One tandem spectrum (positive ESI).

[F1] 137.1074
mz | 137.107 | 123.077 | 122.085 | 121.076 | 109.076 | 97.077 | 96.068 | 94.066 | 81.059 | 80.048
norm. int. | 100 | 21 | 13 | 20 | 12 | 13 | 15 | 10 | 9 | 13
ann | precursor | - | - | C7H9N2+ loss of CH4 | C6H9N2+ loss of C2H4 | C5H9N2+ loss of C3H4 | - | C6H8N+ loss of C2H5N | - | C5H6N+ loss of C3H7N
Result: The ion is C8H13N2+. (p = 1.00). RT 12.2 min.

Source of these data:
Source: Homo sapiens
Acquired on: maXis
Preparation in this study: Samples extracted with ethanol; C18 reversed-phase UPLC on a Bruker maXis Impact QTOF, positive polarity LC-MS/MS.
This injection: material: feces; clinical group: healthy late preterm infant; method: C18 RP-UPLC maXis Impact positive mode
